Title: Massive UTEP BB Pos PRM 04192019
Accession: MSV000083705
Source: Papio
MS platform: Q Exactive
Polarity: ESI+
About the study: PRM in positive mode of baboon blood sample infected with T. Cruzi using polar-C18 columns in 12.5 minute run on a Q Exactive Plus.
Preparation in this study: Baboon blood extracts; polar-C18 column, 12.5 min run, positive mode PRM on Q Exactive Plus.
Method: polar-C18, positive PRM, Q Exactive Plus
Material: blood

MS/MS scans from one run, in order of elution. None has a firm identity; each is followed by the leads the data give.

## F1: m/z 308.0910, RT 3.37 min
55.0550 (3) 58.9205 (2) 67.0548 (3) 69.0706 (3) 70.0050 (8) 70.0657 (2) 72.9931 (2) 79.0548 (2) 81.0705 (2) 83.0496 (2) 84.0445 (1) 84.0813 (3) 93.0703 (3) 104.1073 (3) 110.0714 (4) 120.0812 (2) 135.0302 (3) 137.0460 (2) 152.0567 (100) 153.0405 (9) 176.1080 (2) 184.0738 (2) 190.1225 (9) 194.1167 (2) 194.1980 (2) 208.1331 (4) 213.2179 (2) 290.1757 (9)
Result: Ion formula probably C17H11N5Na+. A better scan would help confirm this. Some main peaks are unassigned, so the spectrum may be mixed.

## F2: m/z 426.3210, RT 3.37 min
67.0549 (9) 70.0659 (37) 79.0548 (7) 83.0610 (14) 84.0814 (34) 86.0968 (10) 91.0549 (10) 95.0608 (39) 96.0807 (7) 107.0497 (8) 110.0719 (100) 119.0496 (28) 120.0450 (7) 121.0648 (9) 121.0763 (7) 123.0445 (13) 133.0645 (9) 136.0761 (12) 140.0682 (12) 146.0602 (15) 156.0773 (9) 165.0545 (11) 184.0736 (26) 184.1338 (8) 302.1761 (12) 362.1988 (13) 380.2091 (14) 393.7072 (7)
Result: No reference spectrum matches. Formula: undetermined. Small ions: 95.0608 C5H7N2+, 91.0549 C7H7+, 86.0968 C5H12N+, 84.0814 C5H10N+, 83.0610 C4H7N2+, 79.0548 C6H7+, 70.0659 C4H8N+, 67.0549 C5H7+. Often a marker: 84.0814 (lysine or pipecolate immonium), 70.0659 (proline immonium); isomers are possible.

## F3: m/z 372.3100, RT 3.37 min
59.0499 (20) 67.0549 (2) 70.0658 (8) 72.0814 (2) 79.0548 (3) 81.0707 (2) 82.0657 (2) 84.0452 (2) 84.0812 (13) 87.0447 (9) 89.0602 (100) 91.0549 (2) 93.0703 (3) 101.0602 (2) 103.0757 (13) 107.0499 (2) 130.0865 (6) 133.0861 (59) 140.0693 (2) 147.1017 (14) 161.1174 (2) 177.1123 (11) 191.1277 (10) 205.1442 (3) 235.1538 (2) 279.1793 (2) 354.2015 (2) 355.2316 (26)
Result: Ion formula probably C21H42NO4+.
Peak formulas, by exact mass: m/z 59.0499 C3H7O+; m/z 70.0658 C4H8N+; m/z 84.0812 C5H10N+; m/z 87.0447 C4H7O2+; m/z 103.0757 C5H11O2+; m/z 130.0865 C6H12NO2+; m/z 147.1017 C7H15O3+; m/z 191.1277 C9H19O4+

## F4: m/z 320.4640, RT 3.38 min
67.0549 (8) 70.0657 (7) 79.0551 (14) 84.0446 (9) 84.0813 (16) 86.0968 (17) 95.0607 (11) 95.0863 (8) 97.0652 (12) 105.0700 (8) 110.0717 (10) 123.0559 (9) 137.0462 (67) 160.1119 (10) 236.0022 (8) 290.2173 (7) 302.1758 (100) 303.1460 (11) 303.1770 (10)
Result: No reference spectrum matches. Formula: undetermined. Small ions: 105.0700 C8H9+, 95.0863 C7H11+, 95.0607 C5H7N2+, 86.0968 C5H12N+, 84.0813 C5H10N+, 84.0446 C4H6NO+, 79.0551 C6H7+, 70.0657 C4H8N+, 67.0549 C5H7+. Often a marker: 86.0968 (leucine or isoleucine immonium), 84.0813 (lysine or pipecolate immonium); isomers are possible.

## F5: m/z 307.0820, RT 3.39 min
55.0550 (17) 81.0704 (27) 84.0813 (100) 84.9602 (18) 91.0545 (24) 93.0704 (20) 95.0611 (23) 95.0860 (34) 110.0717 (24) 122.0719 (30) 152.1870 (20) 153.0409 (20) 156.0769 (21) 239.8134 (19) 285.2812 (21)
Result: Ion formula probably C16H11N4O3+. The call may need more than this one scan.

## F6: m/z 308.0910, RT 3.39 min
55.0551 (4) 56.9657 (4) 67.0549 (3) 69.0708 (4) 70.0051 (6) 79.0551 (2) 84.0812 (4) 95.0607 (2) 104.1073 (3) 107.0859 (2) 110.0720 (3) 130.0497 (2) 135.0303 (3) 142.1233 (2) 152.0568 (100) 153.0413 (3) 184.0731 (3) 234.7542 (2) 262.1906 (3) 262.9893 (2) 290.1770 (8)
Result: Ion formula probably C17H11N5Na+. A better scan would help confirm this. Some main peaks are unassigned, so the spectrum may be mixed.

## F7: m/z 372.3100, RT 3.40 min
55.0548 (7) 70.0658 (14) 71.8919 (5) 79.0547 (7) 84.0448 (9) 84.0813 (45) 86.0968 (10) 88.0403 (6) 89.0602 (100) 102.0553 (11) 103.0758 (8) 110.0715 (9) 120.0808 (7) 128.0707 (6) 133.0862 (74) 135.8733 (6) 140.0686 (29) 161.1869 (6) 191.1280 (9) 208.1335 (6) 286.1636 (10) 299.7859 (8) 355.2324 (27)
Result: Ion formula probably C21H42NO4+.
Peak formulas, by exact mass: m/z 55.0548 C4H7+; m/z 70.0658 C4H8N+; m/z 79.0547 C6H7+; m/z 84.0448 C4H6NO+; m/z 84.0813 C5H10N+; m/z 86.0968 C5H12N+; m/z 88.0403 C3H6NO2+; m/z 102.0553 C4H8NO2+; m/z 103.0758 C5H11O2+; m/z 120.0808 C8H10N+; m/z 128.0707 C6H10NO2+; m/z 191.1280 C9H19O4+

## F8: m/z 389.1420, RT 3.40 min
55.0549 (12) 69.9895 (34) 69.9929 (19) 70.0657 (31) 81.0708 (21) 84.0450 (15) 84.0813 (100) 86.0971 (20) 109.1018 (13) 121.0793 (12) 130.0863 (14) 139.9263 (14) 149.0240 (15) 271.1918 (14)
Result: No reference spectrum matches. Formula: undetermined. Small ions: 109.1018 C8H13+, 86.0971 C5H12N+, 84.0813 C5H10N+, 84.0450 C4H6NO+, 81.0708 C6H9+, 70.0657 C4H8N+, 55.0549 C4H7+. Often a marker: 86.0971 (leucine or isoleucine immonium), 84.0813 (lysine or pipecolate immonium), 70.0657 (proline immonium); isomers are possible.

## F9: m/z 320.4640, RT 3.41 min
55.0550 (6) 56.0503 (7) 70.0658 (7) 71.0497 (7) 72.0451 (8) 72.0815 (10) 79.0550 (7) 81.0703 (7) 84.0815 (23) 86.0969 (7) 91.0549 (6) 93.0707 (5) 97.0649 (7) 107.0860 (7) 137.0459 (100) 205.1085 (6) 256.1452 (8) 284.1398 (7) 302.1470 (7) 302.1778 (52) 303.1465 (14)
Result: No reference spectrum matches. Formula: undetermined. Small ions: 107.0860 C8H11+, 93.0707 C7H9+, 91.0549 C7H7+, 86.0969 C5H12N+, 84.0815 C5H10N+, 81.0703 C6H9+, 79.0550 C6H7+, 72.0815 C4H10N+, 72.0451 C3H6NO+, 70.0658 C4H8N+, 56.0503 C3H6N+, 55.0550 C4H7+. Often a marker: 84.0815 (lysine or pipecolate immonium); isomers are possible.

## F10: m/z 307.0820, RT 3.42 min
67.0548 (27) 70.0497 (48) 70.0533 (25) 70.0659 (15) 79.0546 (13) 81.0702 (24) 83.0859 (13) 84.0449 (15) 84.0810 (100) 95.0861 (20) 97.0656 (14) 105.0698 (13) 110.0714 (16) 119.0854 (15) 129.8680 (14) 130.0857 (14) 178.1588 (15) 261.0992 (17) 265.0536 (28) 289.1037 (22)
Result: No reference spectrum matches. Formula: undetermined. Small ions: 95.0861 C7H11+, 84.0810 C5H10N+, 84.0449 C4H6NO+, 83.0859 C6H11+, 81.0702 C6H9+, 79.0546 C6H7+, 70.0659 C4H8N+, 67.0548 C5H7+. Often a marker: 84.0810 (lysine or pipecolate immonium), 84.0449 (glutamate or glutamine fragment), 70.0659 (proline immonium); isomers are possible.

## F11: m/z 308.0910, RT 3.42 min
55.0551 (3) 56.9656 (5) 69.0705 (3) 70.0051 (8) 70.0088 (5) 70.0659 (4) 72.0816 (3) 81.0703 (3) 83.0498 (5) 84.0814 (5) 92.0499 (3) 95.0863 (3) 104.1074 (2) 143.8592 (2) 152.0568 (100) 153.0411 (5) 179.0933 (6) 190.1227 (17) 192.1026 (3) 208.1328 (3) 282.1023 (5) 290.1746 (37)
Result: Ion formula probably C17H11N5Na+. A better scan would help confirm this. Some main peaks are unassigned, so the spectrum may be mixed.

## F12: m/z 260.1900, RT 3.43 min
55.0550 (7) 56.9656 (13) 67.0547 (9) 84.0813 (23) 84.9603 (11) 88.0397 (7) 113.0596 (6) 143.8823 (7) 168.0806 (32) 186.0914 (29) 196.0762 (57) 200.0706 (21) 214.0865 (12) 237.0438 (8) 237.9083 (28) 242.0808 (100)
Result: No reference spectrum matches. Formula: undetermined. Small ions: 84.0813 C5H10N+, 67.0547 C5H7+, 55.0550 C4H7+. Often a marker: 84.0813 (lysine or pipecolate immonium); isomers are possible.

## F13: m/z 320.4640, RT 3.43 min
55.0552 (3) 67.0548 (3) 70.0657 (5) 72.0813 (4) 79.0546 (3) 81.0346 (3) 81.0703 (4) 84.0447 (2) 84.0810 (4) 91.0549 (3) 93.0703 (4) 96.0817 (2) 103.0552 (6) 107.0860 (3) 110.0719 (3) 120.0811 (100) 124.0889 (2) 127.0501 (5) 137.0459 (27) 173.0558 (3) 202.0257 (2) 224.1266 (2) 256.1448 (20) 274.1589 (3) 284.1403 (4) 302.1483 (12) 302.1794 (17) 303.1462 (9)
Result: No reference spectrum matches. Formula: undetermined. Small ions: 120.0811 C8H10N+, 103.0552 C8H7+. Often a marker: 120.0811 (phenylalanine immonium); isomers are possible.

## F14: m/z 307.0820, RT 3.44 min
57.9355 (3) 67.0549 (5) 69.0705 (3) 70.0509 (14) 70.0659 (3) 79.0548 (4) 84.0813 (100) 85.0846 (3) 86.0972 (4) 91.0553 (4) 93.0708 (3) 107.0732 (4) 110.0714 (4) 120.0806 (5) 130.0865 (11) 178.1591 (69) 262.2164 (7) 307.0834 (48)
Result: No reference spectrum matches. Formula: undetermined. Small ions: 84.0813 C5H10N+, 67.0549 C5H7+. Often a marker: 84.0813 (lysine or pipecolate immonium); isomers are possible.

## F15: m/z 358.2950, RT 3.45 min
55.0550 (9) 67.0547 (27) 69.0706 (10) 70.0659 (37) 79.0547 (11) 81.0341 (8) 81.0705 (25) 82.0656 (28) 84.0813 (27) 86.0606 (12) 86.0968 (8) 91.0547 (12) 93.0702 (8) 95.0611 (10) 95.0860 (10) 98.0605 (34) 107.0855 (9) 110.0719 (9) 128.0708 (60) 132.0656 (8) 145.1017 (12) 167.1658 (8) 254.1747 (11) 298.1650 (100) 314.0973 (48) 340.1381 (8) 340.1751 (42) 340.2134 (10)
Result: Ion formula probably C20H40NO4+. A better scan would help confirm this.
Peak formulas, by exact mass: m/z 55.0550 C4H7+; m/z 67.0547 C5H7+; m/z 69.0706 C5H9+; m/z 70.0659 C4H8N+; m/z 79.0547 C6H7+; m/z 81.0341 C5H5O+; m/z 81.0705 C6H9+; m/z 82.0656 C5H8N+; m/z 84.0813 C5H10N+; m/z 86.0606 C4H8NO+; m/z 86.0968 C5H12N+; m/z 91.0547 C7H7+; m/z 93.0702 C7H9+; m/z 95.0860 C7H11+; m/z 98.0605 C5H8NO+; m/z 107.0855 C8H11+; m/z 128.0708 C6H10NO2+; m/z 132.0656 C5H10NO3+; m/z 145.1017 C11H13+

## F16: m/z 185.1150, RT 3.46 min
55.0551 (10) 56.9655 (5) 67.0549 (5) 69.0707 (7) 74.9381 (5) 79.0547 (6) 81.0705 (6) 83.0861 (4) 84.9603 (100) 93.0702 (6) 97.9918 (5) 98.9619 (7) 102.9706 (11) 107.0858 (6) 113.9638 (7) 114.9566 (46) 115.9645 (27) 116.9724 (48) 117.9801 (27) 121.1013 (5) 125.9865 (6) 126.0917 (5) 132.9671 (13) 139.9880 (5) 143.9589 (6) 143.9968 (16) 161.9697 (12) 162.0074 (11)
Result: Reads as inorganic or metal-containing ion. A better scan would help confirm this.

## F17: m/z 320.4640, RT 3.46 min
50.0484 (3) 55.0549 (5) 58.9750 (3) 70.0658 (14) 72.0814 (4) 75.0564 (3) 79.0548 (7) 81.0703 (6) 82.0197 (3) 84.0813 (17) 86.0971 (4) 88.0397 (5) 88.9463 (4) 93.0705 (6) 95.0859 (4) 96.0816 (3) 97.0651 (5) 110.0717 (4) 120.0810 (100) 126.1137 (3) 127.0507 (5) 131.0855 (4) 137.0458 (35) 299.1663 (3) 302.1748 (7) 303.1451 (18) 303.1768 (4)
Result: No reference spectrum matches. Formula: undetermined. Small ions: 120.0810 C8H10N+, 93.0705 C7H9+, 88.0397 C3H6NO2+, 84.0813 C5H10N+, 81.0703 C6H9+, 79.0548 C6H7+, 70.0658 C4H8N+. Often a marker: 120.0810 (phenylalanine immonium), 84.0813 (lysine or pipecolate immonium); isomers are possible.

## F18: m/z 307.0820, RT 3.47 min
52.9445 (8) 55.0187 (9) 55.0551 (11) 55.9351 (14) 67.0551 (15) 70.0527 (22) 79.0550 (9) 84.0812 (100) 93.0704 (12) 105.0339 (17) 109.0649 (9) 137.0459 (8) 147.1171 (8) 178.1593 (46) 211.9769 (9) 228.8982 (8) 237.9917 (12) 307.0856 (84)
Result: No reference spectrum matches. Formula: undetermined. Small ions: 147.1171 C11H15+, 93.0704 C7H9+, 84.0812 C5H10N+, 79.0550 C6H7+, 67.0551 C5H7+, 55.0551 C4H7+, 55.0187 C3H3O+. Often a marker: 84.0812 (lysine or pipecolate immonium); isomers are possible.

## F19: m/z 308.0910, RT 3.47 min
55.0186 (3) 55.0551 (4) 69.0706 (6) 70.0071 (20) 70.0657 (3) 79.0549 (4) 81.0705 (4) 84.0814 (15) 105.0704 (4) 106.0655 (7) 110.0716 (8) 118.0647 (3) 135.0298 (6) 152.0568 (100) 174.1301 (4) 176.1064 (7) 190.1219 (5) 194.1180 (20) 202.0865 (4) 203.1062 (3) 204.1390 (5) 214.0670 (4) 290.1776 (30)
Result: Ion formula probably C17H11N5Na+. A better scan would help confirm this.
